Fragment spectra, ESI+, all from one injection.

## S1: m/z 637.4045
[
  87.044 = 36 C4H7O2+
  89.060 = 187 C4H9O2+
  117.092 = 30
  133.086 = 104
  146.982 = 58 C2H5NaO4P+
  177.112 = 39 C8H17O4+
  279.060 = 75 C8H17NaO7P+
  281.209 = 43 C15H30NaO3+
  299.219 = 204 C15H32NaO4+
  300.228 = 28
  323.087 = 113
  325.235 = 43 C17H34NaO4+
  343.245 = 380 C17H36NaO5+
  344.248 = 73
  367.119 = 28
  379.186 = 46 C15H33NaO7P+
  387.271 = 237 C19H40NaO6+
  388.276 = 53
  405.209 = 28
  423.212 = 43 C17H37NaO8P+
  431.298 = 108 C21H44NaO7+
  637.405 = 999 C30H63NaO10P+ precursor
]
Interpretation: Tentative composition C30H63NaO10P+. It comes off at 7.7 min.
Ranked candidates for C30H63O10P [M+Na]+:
CCCCCCCCCCCCCCCCCCOCCOCCOCCOCCOCCOCCOP(=O)(O)O (in silico) (0.15)
other (0.85)

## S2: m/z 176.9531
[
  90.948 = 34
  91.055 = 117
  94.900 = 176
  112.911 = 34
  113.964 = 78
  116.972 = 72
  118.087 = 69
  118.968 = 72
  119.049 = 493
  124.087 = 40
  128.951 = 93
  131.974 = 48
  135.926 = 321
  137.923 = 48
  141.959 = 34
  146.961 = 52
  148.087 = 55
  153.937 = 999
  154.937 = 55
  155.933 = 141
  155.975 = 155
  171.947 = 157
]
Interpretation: Reads as inorganic or metal-containing ion. It comes off at 7.8 min.

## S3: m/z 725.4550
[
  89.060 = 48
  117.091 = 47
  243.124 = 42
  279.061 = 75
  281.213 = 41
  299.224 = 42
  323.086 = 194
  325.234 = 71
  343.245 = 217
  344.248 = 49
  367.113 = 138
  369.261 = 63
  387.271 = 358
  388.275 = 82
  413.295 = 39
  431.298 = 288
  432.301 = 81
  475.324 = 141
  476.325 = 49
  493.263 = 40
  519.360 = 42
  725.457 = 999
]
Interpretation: By mass alone: 117.091 C6H13O2+, 89.060 C4H9O2+. No confident formula. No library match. It comes off at 7.2 min.

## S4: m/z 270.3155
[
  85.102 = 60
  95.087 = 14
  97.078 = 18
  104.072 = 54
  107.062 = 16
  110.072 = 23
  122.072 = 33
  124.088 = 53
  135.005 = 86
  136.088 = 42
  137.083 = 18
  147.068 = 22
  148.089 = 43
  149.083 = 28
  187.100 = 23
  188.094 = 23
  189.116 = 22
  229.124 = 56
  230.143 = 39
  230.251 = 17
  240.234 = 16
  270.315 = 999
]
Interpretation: Tentative composition C18H40N+. It comes off at 7.3 min.

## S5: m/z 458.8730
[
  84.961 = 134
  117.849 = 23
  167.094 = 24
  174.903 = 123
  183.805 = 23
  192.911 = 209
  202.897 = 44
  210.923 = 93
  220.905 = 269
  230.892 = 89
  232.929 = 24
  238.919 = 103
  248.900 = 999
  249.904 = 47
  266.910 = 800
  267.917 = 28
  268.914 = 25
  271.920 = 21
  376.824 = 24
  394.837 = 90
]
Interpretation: Reads as inorganic or metal-containing ion. It comes off at 7.9 min.

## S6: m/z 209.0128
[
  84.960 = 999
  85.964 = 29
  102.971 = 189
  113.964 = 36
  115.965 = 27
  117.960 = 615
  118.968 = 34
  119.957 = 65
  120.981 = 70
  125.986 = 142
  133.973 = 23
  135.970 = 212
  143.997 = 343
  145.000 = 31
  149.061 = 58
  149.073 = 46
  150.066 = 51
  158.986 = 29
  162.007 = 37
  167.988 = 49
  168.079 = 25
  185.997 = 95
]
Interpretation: Reads as inorganic or metal-containing ion. It comes off at 7.9 min.

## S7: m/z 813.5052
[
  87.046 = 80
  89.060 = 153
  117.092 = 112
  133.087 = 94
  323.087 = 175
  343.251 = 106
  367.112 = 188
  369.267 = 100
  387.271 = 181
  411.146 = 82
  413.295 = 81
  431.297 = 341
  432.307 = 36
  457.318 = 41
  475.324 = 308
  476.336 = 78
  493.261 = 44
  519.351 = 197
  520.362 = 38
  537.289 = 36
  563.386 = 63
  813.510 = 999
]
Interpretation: By mass alone: 89.060 C4H9O2+. Commonly read as 89.060 (polyethylene glycol unit), though other structures fit. No confident formula. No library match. It comes off at 7.2 min.

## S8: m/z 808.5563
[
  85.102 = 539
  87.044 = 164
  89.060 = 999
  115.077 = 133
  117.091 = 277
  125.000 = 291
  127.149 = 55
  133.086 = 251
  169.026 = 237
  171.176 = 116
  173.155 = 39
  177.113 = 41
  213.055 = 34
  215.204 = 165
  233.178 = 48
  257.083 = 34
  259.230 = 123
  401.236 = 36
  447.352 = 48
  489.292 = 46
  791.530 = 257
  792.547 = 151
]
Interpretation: Losses from the precursor: NH3 to 791.530. By mass alone: 127.149 C9H19+, 89.060 C4H9O2+, 87.044 C4H7O2+, 85.102 C6H13+. Commonly read as 89.060 (polyethylene glycol unit), though other structures fit. No confident formula. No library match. It comes off at 7.1 min.

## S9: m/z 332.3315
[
  80.948 = 10
  90.977 = 6
  91.055 = 405 C7H7+
  92.058 = 32
  117.070 = 6
  119.086 = 279 C9H11+
  120.089 = 28
  124.087 = 6
  128.953 = 7
  136.112 = 9
  149.060 = 5
  208.127 = 9
  212.237 = 40 C14H30N+ (C9H12 lost)
  213.240 = 7
  240.268 = 216 C16H34N+ (C7H8 lost)
  241.272 = 47
  332.331 = 999 C23H42N+ precursor
]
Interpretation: Tentative composition C23H42N+. It comes off at 7.8 min.
Ranked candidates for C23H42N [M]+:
dodecyl-[(4-ethylphenyl)methyl]-dimethylazanium, CCCCCCCCCCCC[N+](C)(C)Cc1ccc(CC)cc1 (0.27)
Benzyl-dimethyl-tetradecylammonium, CCCCCCCCCCCCCC[N+](C)(C)Cc1ccccc1 (0.08)
dodecyl-dimethyl-(1-phenylpropan-2-yl)azanium, CCCCCCCCCCCC[N+](C)(C)C(C)Cc1ccccc1 (0.06)
other (0.59)

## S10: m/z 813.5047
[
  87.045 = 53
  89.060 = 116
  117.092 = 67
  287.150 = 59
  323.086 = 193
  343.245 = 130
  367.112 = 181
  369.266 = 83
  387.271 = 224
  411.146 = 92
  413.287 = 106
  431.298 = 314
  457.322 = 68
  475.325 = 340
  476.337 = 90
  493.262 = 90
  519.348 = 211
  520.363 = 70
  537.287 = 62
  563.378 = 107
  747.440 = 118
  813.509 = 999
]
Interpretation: By mass alone: 89.060 C4H9O2+. Commonly read as 89.060 (polyethylene glycol unit), though other structures fit. No confident formula. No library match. It comes off at 7.7 min.

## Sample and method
Source given for the study: environmental samples
Mass spectrometer: Q-Exactive
Preparation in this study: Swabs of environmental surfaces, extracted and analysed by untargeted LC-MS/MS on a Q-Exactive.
Setting: human habitat
Material: environmental swab
Study: MS Human Habitat Group 2
